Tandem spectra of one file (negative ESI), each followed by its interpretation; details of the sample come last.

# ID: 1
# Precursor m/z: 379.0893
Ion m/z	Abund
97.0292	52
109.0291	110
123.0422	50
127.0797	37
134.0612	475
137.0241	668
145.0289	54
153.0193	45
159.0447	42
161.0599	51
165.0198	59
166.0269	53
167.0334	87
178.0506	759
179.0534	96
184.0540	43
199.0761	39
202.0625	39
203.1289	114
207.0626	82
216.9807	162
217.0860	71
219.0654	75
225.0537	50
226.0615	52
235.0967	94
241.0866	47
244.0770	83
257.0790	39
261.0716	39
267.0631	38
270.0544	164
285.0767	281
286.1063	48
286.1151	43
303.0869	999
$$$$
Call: Ion C18H14F3N2O4-, likely [M-H]- of C18H15F3N2O4; structure open. This scan alone may not settle the call. Confidence 0.92. Elutes at 2.5 min. CE 15.
Peaks:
m/z 286.1063 C17H14F2NO- (CFNO3 lost)
m/z 270.0544 C16H7F3N- (C2H7NO4 lost)
m/z 178.0506 C9H8NO3-
m/z 167.0334 C6H6F3O2-
m/z 165.0198 C8H5O4-
m/z 159.0447 C10H7O2-
m/z 153.0193 C7H5O4-
m/z 145.0289 C9H5O2-
m/z 137.0241 C7H5O3-
m/z 109.0291 C6H5O2-
m/z 97.0292 C5H5O2-

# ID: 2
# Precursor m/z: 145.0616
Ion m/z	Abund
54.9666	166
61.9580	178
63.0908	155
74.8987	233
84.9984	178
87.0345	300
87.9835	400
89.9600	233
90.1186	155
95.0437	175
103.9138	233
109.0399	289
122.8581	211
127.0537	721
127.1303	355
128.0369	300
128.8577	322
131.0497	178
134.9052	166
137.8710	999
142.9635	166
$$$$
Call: Ion C5H9N2O3-, likely [M-H]- of C5H10N2O3; structure open. Some main peaks are unassigned, so the spectrum may be mixed. Elutes at 2.5 min. CE 15.

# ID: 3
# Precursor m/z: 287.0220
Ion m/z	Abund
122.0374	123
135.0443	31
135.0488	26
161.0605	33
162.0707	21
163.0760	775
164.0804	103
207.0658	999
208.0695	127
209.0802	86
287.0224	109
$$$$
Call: Ion C11H11O7S-, likely [M-H]- of C11H12O7S; structure open. Confidence 0.84. Elutes at 2.6 min. CE 15.
Peaks:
m/z 287.0224 C11H11O7S- precursor
m/z 207.0658 C11H11O4- (SO3 lost)
m/z 163.0760 C10H11O2- (CO5S lost)
Chance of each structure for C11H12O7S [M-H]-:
0.06 O=C1CCC(Cc2ccc(O)c(OS(=O)(=O)O)c2)O1
0.05 O=C1CCC(Cc2ccc(OS(=O)(=O)O)c(O)c2)O1
0.89 other

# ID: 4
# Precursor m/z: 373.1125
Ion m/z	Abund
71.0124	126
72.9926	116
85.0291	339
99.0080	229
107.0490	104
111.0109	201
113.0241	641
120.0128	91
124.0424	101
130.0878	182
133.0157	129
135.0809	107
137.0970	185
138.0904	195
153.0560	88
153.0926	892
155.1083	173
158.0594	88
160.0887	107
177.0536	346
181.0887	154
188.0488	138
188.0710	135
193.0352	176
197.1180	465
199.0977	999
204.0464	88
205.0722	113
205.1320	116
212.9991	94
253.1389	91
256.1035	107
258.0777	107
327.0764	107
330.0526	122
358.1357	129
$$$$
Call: Tentative composition C16H21O10-. This scan alone may not settle the call. Confidence 0.78. Elutes at 2.6 min. CE 15.
Peaks:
m/z 205.0722 C8H13O6- (C8H8O4 lost)
m/z 199.0977 C10H15O4- (C6H6O6 lost)
m/z 197.1180 C11H17O3- (C5H4O7 lost)
m/z 193.0352 C6H9O7- (C10H12O3 lost)
m/z 181.0887 C10H13O3- (C6H8O7 lost)
m/z 155.1083 C9H15O2-
m/z 153.0926 C9H13O2-
m/z 153.0560 C8H9O3-
m/z 137.0970 C9H13O-
m/z 135.0809 C9H11O-
m/z 133.0157 C4H5O5-
m/z 113.0241 C5H5O3-
m/z 107.0490 C7H7O-
m/z 99.0080 C4H3O3-
m/z 85.0291 C4H5O2-
m/z 72.9926 C2HO3-

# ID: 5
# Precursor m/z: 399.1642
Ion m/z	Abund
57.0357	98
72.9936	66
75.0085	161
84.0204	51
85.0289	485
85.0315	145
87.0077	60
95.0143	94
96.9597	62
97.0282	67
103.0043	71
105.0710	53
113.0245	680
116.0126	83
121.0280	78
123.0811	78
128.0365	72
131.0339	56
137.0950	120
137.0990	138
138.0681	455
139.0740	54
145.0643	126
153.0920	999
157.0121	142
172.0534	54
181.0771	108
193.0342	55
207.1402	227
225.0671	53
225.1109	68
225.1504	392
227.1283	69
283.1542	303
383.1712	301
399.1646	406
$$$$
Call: No annotation. Elutes at 2.6 min. CE 15.

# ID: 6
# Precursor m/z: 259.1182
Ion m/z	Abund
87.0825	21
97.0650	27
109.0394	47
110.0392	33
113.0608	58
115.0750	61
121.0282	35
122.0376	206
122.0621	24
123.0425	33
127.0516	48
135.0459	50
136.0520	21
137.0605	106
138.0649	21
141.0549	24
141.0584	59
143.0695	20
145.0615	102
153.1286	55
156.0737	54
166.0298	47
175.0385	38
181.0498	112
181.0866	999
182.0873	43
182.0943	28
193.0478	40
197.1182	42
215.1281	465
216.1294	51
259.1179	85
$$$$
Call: Tentative composition C12H19O6-. Confidence 0.63. Elutes at 2.6 min. CE 15.
Peaks:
m/z 259.1179 C12H19O6- precursor
m/z 215.1281 C11H19O4- (CO2 lost)
m/z 197.1182 C11H17O3- (CH2O3 lost)
m/z 181.0866 C10H13O3- (C2H6O3 lost)
m/z 181.0498 C9H9O4- (C3H10O2 lost)
m/z 153.1286 C10H17O- (C2H2O5 lost)
m/z 137.0605 C8H9O2- (C4H10O4 lost)
m/z 135.0459 C8H7O2- (C4H12O4 lost)
m/z 113.0608 C6H9O2- (C6H10O4 lost)

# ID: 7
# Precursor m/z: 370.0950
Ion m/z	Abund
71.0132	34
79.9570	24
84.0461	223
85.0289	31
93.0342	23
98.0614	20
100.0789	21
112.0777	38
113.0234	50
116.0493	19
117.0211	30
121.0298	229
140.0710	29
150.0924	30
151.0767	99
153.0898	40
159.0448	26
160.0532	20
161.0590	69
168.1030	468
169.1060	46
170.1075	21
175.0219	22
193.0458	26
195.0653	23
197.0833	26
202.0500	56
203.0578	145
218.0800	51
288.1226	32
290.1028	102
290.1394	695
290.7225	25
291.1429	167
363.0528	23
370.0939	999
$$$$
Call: Neutral losses: SO3 to 290.1394. Elutes at 2.7 min. CE 15.

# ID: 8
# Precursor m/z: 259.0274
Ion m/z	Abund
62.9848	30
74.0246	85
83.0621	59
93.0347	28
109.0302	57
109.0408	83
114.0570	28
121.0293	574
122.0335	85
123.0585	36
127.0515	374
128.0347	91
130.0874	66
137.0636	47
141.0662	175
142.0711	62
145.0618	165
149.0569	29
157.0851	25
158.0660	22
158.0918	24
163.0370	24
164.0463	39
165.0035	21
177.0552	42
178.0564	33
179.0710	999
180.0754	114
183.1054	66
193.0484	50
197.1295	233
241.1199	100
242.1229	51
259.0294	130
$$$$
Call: Tentative composition C10H11O6S-. This scan alone may not settle the call. Confidence 0.77. The spectrum may be mixed. Elutes at 2.7 min. CE 15.
Peaks:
m/z 259.0294 C10H11O6S- precursor
m/z 179.0710 C10H11O3- (SO3 lost)
m/z 177.0552 C10H9O3- (H2O3S lost)
m/z 121.0293 C7H5O2- (C3H6O4S lost)
m/z 109.0302 C6H5O2- (C4H6O4S lost)

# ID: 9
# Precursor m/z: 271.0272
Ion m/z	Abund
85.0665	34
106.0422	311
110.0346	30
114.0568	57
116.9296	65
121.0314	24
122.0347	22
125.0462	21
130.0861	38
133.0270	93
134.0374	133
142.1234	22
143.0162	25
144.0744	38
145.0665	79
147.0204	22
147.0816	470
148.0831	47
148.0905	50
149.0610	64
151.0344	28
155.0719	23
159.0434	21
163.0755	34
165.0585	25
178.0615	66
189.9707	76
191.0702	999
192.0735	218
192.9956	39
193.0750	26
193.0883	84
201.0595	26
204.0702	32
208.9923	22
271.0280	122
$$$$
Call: Tentative composition C11H11O6S-. This scan alone may not settle the call. Confidence 0.79. Elutes at 2.7 min. CE 15.
Peaks:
m/z 271.0280 C11H11O6S- precursor
m/z 191.0702 C11H11O3- (SO3 lost)
m/z 149.0610 C9H9O2- (C2H2O4S lost)
m/z 147.0816 C10H11O- (CO5S lost)
m/z 145.0665 C10H9O- (CH2O5S lost)

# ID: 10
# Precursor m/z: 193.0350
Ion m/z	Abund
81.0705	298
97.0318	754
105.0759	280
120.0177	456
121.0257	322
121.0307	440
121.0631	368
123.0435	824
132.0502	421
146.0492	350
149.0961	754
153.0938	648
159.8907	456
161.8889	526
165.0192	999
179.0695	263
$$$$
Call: Tentative composition C6H9O7-. This scan alone may not settle the call. Some main peaks are unassigned, so the spectrum may be mixed. Elutes at 2.7 min. CE 15.

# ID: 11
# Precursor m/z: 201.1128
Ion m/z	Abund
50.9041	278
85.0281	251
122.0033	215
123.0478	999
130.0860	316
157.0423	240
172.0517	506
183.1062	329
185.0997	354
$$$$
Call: Tentative composition C10H17O4-. Some main peaks are unassigned, so the spectrum may be mixed. Elutes at 2.8 min. CE 15.

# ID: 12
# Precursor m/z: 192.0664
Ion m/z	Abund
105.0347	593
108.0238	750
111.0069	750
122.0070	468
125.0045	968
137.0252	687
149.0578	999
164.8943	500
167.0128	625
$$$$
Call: Tentative composition C10H10NO3-. This scan alone may not settle the call. Some main peaks are unassigned, so the spectrum may be mixed. Elutes at 2.8 min. CE 15.

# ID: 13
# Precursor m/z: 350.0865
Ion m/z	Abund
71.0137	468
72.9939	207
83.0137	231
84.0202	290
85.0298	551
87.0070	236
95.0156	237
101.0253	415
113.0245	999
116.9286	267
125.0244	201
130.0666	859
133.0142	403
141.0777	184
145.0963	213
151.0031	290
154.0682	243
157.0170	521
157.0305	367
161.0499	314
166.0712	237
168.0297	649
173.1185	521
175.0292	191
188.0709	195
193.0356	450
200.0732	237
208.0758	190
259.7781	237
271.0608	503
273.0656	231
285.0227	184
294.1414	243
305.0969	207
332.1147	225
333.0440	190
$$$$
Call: Tentative composition C16H16NO8-. This scan alone may not settle the call. Confidence 0.82. Elutes at 2.8 min. CE 15.
Peaks:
m/z 271.0608 C15H11O5- (CH5NO3 lost)
m/z 208.0758 C14H10NO- (C2H6O7 lost)
m/z 200.0732 C12H10NO2- (C4H6O6 lost)
m/z 193.0356 C6H9O7- (C10H7NO lost)
m/z 188.0709 C11H10NO2- (C5H6O6 lost)
m/z 168.0297 C7H6NO4- (C9H10O4 lost)
m/z 133.0142 C4H5O5-
m/z 130.0666 C9H8N-
m/z 125.0244 C6H5O3-
m/z 113.0245 C5H5O3-
m/z 101.0253 C4H5O3-
m/z 85.0298 C4H5O2-
m/z 83.0137 C4H3O2-
m/z 72.9939 C2HO3-
m/z 71.0137 C3H3O2-
Chance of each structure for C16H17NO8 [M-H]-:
0.05 Cc1cc(=O)c2ccccc2n1OC1OC(C(=O)O)C(O)C(O)C1O
0.04 Indolylacetylglucuronide, O=C(Cc1c[nH]c2ccccc12)OC1OC(C(=O)O)C(O)C(O)C1O
0.03 O=C(O)C1OC(OC2C(=NO)C=Cc3ccccc32)C(O)C(O)C1O
0.88 other

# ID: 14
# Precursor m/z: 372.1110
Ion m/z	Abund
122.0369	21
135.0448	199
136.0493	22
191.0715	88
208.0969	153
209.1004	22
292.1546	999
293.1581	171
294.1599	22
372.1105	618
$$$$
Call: Candidate ion formulas, none certain: C16H22NO7S- (80% of fragment height). Neutral losses: SO3 to 292.1546. Elutes at 2.9 min. CE 15.

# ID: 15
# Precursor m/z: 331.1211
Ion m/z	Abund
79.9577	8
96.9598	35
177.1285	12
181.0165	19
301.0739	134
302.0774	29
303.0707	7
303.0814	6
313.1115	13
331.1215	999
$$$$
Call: Tentative composition C15H23O6S-. Confidence 0.69. Elutes at 2.9 min. CE 15.
Peaks:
m/z 331.1215 C15H23O6S- precursor
m/z 313.1115 C15H21O5S- (H2O lost)
m/z 301.0739 C13H17O6S- (C2H6 lost)
m/z 181.0165 C5H9O5S- (C10H14O lost)
m/z 177.1285 C12H17O- (C3H6O5S lost)
m/z 96.9598 HO4S-

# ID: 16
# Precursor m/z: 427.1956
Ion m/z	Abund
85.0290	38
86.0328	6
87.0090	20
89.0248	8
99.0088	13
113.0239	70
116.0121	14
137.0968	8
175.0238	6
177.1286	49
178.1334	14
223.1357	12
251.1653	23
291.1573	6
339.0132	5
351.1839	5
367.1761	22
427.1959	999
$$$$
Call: Tentative composition C21H31O9-. Confidence 0.85. Elutes at 2.9 min. CE 15.
Peaks:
m/z 427.1959 C21H31O9- precursor
m/z 367.1761 C19H27O7- (C2H4O2 lost)
m/z 351.1839 C19H27O6- (C2H4O3 lost)
m/z 251.1653 C15H23O3- (C6H8O6 lost)
m/z 223.1357 C13H19O3-
m/z 177.1286 C12H17O-
m/z 175.0238 C6H7O6-
m/z 137.0968 C9H13O-
m/z 113.0239 C5H5O3-
m/z 99.0088 C4H3O3-
m/z 89.0248 C3H5O3-
m/z 87.0090 C3H3O3-
m/z 85.0290 C4H5O2-

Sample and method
Instrument: Waters SYNAPT G2-S
